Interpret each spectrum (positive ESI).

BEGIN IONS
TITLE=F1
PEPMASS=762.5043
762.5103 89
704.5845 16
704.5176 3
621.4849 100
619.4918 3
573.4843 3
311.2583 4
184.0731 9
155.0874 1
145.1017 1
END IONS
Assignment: Losses from the precursor: C2H8NO4P to 621.4849. Ion formula C43H73NO8P+; adduct and structure open. RT = 5.7 min

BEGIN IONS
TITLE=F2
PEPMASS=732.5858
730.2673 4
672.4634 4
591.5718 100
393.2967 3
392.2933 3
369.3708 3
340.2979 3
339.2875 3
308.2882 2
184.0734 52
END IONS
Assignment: Fragment formulas: 591.5718 C39H75O3+, 184.0734 C5H15NO4P+. Ion formula probably C41H83NO7P+. Confidence 0.81. RT = 7.8 min

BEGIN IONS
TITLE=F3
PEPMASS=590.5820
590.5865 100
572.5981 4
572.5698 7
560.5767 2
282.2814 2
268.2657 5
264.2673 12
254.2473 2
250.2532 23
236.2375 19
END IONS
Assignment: Likely formula C39H77NO3 ([M+H-H2O]+, ion C39H76NO2+). This scan alone may not settle the call. Confidence 0.75. RT = 8.2 min

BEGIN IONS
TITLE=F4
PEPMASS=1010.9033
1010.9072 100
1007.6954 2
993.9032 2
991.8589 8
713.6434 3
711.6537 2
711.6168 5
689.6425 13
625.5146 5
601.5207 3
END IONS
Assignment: Ion formula probably C65H120NO6+. This scan alone may not settle the call. Confidence 0.71. RT = 11.3 min

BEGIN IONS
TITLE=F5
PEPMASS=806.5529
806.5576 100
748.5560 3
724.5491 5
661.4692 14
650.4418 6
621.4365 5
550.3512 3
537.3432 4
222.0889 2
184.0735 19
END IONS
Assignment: Assigned ions: 724.5491 C38H79NO9P+, 650.4418 C33H65NO9P+, 550.3512 C27H53NO8P+, 184.0735 C5H15NO4P+. Ion formula probably C42H81NO11P+. Confidence 0.51. RT = 5.3 min

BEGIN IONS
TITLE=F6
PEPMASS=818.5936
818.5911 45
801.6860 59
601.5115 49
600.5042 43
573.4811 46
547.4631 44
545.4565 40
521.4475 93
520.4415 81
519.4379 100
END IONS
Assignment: Ion formula probably C44H85NO10P+. This scan alone may not settle the call. Confidence 0.66. RT = 9.7 min

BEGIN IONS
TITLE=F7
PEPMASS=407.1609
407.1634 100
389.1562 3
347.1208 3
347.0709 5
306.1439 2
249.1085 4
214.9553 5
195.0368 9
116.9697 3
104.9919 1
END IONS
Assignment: Ion formula probably C23H28KO4+. This ion alone may not settle the call. RT = 0.5 min

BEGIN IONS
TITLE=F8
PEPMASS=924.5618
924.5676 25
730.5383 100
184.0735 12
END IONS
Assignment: Ion formula probably C47H84NNaO13P+. This ion alone may not settle the call. Confidence 0.54. RT = 5.6 min

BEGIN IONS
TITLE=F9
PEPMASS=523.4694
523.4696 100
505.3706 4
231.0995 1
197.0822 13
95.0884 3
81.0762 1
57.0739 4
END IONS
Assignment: Ranked ion formulas (unconfirmed): C33H63O4+, score 0.10. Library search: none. RT = 10.0 min

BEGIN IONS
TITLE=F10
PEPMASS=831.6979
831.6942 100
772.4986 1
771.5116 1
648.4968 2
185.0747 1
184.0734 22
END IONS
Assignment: Likely formula C47H95N2O7P ([M+H]+, ion C47H96N2O7P+). This scan alone may not settle the call. Confidence 0.87. RT = 8.0 min

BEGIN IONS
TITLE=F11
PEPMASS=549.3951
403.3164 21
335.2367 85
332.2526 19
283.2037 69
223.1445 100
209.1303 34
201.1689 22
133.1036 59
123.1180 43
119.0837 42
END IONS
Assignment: Formula: undetermined. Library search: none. RT = 4.5 min

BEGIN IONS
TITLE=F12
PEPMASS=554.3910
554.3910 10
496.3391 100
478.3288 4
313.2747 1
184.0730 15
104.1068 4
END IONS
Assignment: Formula: undetermined. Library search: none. RT = 1.7 min

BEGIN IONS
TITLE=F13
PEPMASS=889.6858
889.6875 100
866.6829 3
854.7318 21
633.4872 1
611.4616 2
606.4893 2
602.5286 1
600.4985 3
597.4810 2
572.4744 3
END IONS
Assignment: Ion formula probably C55H94NaO7+. This ion alone may not settle the call. RT = 9.0 min

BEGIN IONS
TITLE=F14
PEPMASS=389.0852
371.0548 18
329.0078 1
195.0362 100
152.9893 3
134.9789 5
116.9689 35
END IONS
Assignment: Likely formula C18H14F2N4O2S ([M+H]+, ion C18H15F2N4O2S+). Confidence 0.74. RT = 11.2 min.
Chance of each structure for C18H14F2N4O2S [M+H]+: CCOc1ccc2nc(NC(=O)c3ccc4nc(C(F)F)[nH]c4c3)sc2c1: 0.43; not listed: 0.57

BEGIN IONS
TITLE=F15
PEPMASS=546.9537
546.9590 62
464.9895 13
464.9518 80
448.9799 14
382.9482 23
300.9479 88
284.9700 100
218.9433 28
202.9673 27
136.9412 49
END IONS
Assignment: Likely inorganic or metal-containing ion. Confidence 0.80. RT = 0.4 min

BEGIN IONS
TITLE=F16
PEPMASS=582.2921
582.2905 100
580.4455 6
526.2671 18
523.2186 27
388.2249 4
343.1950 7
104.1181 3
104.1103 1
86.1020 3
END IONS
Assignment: Losses from the precursor: C3H9N to 523.2186. Fragments with one fitting formula: 104.1181 C4H14N3+. Formula: undetermined. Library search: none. RT = 1.3 min

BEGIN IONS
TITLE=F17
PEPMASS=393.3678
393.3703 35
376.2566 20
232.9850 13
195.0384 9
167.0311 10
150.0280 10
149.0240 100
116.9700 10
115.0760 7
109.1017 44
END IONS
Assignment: Fragments with one fitting formula: 115.0760 C6H11O2+, 109.1017 C8H13+. Formula: undetermined. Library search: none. RT = 4.6 min

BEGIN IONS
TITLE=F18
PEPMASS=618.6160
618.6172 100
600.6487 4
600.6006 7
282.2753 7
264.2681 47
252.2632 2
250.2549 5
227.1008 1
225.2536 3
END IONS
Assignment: Ion formula C41H80NO2+; adduct and structure open. This scan alone may not settle the call. Confidence 0.98. RT = 8.1 min

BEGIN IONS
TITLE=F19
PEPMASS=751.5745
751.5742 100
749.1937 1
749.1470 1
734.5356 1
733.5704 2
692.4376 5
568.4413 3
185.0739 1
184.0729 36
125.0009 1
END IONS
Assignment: Ranked ion formulas (unconfirmed): C41H85O7P2+, score 0.15. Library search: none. RT = 5.2 min

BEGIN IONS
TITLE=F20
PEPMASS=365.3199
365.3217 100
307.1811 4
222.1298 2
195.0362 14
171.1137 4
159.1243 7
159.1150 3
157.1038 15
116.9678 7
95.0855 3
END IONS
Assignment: Fragments with one fitting formula: 95.0855 C7H11+. Formula: undetermined. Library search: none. RT = 5.2 min

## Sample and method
Species named by the depositors: Homo sapiens/Rattus norvegicus
Study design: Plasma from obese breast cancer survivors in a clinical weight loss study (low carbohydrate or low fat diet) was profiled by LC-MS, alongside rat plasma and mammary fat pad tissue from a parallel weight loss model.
Method: QTOF positive mode
Dataset: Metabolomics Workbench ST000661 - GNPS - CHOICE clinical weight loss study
